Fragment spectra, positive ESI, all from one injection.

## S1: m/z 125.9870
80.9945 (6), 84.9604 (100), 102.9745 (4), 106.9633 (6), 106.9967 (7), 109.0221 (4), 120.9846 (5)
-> Likely magnesium adduct ion: MgC3H4NOS+. It comes off at 0.9 min.

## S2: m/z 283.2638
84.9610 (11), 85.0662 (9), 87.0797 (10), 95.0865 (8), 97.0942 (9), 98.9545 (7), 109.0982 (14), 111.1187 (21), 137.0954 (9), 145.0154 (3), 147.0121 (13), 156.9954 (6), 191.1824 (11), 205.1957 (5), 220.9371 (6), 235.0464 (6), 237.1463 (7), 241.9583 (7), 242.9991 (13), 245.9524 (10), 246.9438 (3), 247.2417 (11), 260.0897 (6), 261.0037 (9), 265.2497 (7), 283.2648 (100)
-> Ion formula probably C18H35O2+. It comes off at 1.0 min.

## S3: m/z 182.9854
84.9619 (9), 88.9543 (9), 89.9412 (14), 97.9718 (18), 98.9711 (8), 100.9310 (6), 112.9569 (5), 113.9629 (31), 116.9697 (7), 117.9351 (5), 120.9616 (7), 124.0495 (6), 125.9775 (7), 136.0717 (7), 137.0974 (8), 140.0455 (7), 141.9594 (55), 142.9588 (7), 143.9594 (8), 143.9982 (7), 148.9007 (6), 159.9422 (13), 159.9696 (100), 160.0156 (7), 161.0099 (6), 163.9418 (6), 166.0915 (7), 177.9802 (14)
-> Reads as inorganic or metal-containing ion. It comes off at 1.1 min.

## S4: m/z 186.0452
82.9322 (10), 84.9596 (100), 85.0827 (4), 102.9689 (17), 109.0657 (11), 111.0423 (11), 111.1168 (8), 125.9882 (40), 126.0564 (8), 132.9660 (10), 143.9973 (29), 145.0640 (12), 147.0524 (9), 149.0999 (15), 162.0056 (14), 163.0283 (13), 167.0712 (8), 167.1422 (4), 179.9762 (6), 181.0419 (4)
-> Small ions: 109.0657 C7H9O+. It comes off at 0.8 min.

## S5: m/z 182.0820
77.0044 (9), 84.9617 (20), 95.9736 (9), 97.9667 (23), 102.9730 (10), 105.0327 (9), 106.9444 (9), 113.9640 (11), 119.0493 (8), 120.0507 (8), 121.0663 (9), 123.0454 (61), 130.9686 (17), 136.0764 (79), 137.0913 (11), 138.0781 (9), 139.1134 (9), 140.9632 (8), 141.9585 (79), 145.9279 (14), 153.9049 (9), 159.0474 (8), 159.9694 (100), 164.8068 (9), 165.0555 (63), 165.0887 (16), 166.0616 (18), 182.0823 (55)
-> Composition C9H12NO3+; not identified further. It comes off at 0.5 min.

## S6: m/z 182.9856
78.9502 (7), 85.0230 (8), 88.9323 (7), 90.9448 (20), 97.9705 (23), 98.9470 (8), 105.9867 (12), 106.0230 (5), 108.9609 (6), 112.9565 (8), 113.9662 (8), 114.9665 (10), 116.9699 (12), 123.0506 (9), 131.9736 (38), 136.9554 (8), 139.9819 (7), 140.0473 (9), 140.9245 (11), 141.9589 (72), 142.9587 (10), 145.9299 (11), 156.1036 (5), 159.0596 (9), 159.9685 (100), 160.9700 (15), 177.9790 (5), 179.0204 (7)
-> Reads as inorganic or metal-containing ion. It comes off at 0.8 min.

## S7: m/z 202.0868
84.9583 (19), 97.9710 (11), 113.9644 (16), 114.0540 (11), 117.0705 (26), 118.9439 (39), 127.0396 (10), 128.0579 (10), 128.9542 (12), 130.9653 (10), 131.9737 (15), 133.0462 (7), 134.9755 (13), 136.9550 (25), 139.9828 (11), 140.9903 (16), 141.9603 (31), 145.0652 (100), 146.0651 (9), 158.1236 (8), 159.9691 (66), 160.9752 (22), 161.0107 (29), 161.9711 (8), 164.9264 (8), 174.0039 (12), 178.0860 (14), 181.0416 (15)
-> Ion formula probably C12H12NO2+. Some main peaks are unassigned, so the spectrum may be mixed. It comes off at 0.6 min.

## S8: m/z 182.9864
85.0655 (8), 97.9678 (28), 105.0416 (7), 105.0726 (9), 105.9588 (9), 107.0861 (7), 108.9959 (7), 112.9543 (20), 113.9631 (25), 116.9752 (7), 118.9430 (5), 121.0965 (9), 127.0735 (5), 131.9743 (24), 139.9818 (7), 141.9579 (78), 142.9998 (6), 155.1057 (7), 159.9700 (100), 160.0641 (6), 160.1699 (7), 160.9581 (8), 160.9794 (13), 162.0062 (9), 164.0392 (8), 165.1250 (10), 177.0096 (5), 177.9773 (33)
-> Reads as inorganic or metal-containing ion. It comes off at 1.1 min.

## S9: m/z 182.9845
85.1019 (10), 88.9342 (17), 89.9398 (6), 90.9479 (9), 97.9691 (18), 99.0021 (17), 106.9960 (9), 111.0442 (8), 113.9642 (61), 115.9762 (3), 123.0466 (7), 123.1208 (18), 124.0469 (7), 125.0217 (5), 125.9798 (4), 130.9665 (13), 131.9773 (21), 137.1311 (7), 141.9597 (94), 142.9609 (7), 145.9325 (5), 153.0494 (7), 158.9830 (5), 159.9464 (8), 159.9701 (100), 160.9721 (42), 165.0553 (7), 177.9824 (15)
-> Reads as inorganic or metal-containing ion. It comes off at 1.0 min.

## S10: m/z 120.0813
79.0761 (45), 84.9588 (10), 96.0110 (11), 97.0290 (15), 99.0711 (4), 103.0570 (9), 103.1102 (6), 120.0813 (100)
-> Ion formula probably C8H10N+. This scan alone may not settle the call. It comes off at 0.6 min.

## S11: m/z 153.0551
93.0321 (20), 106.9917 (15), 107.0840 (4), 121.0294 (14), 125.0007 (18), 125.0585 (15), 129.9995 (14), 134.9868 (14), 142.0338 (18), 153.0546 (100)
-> Likely formula C8H8O3 ([M+H]+, ion C8H9O3+). It comes off at 1.1 min.

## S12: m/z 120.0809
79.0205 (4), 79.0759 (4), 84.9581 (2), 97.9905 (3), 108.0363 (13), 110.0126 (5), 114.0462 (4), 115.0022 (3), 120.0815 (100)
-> Ion formula probably C8H10N+. It comes off at 1.1 min.

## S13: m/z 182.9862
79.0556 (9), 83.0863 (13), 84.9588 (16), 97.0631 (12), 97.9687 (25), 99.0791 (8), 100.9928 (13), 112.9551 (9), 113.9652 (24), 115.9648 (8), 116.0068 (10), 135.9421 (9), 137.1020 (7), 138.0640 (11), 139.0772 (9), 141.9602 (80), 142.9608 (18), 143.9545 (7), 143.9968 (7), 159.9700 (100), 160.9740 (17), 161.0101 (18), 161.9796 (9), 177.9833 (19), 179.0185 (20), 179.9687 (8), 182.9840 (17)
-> Reads as inorganic or metal-containing ion. It comes off at 0.7 min.

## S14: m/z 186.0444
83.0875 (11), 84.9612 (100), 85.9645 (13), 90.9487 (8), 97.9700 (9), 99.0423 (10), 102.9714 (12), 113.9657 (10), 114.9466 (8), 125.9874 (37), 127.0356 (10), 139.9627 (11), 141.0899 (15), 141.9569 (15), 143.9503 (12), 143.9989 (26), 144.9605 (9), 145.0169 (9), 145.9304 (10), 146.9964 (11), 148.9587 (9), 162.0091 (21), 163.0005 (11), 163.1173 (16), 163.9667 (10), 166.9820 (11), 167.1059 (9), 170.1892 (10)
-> Neutral losses: C3H6 to 143.9989. It comes off at 1.0 min.

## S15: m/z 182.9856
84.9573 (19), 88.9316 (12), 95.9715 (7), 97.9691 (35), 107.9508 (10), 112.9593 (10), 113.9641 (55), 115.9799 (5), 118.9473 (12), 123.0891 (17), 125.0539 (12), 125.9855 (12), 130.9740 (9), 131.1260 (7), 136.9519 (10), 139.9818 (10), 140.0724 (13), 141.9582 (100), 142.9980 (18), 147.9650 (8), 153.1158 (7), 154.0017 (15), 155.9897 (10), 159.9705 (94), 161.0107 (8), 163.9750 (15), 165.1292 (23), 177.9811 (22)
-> Reads as inorganic or metal-containing ion. It comes off at 0.8 min.

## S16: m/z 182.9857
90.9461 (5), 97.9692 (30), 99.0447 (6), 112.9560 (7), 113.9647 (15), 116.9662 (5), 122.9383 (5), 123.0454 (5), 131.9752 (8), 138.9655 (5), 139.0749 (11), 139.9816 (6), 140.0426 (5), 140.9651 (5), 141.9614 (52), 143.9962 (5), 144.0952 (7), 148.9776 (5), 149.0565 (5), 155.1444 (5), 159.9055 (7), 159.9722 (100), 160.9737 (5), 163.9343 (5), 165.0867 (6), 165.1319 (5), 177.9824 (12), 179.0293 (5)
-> Reads as inorganic or metal-containing ion. It comes off at 1.1 min.

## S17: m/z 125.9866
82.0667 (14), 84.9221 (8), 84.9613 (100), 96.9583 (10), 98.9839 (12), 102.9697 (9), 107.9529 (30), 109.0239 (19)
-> Reads as inorganic or metal-containing ion. It comes off at 1.0 min.

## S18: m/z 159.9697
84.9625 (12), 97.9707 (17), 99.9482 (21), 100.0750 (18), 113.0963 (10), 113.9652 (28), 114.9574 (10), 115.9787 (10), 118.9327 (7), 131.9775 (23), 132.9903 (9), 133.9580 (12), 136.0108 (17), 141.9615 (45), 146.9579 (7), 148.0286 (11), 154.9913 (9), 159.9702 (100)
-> Reads as inorganic or metal-containing ion. It comes off at 0.9 min.

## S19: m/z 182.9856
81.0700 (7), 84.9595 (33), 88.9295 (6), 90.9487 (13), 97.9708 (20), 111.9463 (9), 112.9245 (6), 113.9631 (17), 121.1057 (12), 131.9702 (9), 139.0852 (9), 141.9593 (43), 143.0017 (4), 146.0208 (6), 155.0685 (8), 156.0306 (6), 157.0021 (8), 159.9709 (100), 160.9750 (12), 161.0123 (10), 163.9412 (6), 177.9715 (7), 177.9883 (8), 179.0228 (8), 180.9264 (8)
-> Reads as inorganic or metal-containing ion. It comes off at 1.0 min.

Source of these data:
Mass spectrometer: maXis 4G
Sample metadata: run type: blank
Study: Nobel twin study blood plasma
Accession: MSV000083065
